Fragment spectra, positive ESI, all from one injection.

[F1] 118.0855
strong (>30%): 58.066 [C3H8N+ (loss of C2H4O2)]
medium (5-30%): 57.933 56.326 55.932
Interpretation: Ion formula C5H12NO2+; adduct and structure open. Confidence 0.97. It comes off at 0.4 min.

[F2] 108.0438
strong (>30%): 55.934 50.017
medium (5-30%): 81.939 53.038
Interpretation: Ion formula C6H6NO+; adduct and structure open. A better scan would help confirm this. Some main peaks are unassigned, so the spectrum may be mixed. It comes off at 0.4 min.

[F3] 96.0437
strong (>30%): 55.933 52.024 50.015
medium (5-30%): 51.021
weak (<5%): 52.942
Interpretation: Best ion formula, uncertain: C5H6NO+. Some main peaks are unassigned, so the spectrum may be mixed. It comes off at 0.4 min.

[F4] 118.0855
strong (>30%): 58.064 [C3H8N+ (loss of C2H4O2)]
medium (5-30%): 92.900 55.935
Interpretation: Ion formula C5H12NO2+; adduct and structure open. Confidence 0.99. It comes off at 0.4 min.

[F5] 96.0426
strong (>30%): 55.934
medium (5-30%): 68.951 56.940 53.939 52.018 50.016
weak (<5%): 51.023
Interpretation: Likely inorganic or metal-containing ion. A better scan would help confirm this. Confidence 0.66. It comes off at 0.4 min.

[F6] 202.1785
strong (>30%): 69.057 68.050 [C4H6N+] 58.064 [C3H8N+] 55.052 53.038 [C4H5+]
medium (5-30%): 187.876 146.837 105.053 88.976 84.079 78.046 77.043 70.068 67.048 59.047 57.055 57.032 56.048 [C3H6N+] 51.023 [C4H3+]
Interpretation: C11H24NO2+; most likely C11H23NO2 as [M+H]+. No structure assigned. Confidence 0.84. It comes off at 0.5 min.
Candidates for C11H23NO2 [M+H]+, with the chance of each: 4-[cyclobutyl(3-hydroxypropyl)amino]butan-1-ol, OCCCCN(CCCO)C1CCC1 (16%); other (84%)

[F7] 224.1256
strong (>30%): 91.051 77.036 65.038 [C5H5+] 51.022 [C4H3+] 50.015
medium (5-30%): 120.081 [C8H10N+] 102.043 89.038 [C7H5+] 80.061 78.043 72.935 66.042 58.065 [C3H8N+] 52.024
weak (<5%): 82.049
Interpretation: Ion formula C12H18NO3+; adduct and structure open. A better scan would help confirm this. Confidence 0.95. It comes off at 0.6 min.

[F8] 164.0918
strong (>30%): 67.029 [C3H3N2+ (loss of C4H7N3)] 66.020 65.014 [C3HN2+ (loss of C4H9N3)] 54.021 53.012 [C2HN2+]
medium (5-30%): 119.040 94.037 93.030 80.032 79.027 77.015 68.037 57.042 56.034 53.025 53.000 52.018 [C3H2N+] 50.014
weak (<5%): 60.986 52.026
Interpretation: Tentatively 6-dimethylaminopurine, CN(C)c1ncnc2nc[nH]c12 (C7H9N5, [M+H]+). Confidence 0.53. It comes off at 0.7 min.
Candidates for C7H9N5 [M+H]+, with the chance of each: 6-dimethylaminopurine, CN(C)c1ncnc2nc[nH]c12 (53%); N,N-dimethylpurin-4-amine, CN(C)C12N=CN=CC1=NC=N2 (3%); other (44%)

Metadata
Organism: Antarctic bacteria
Instrument: Agilent QTOF
Medium: ISP4
Title: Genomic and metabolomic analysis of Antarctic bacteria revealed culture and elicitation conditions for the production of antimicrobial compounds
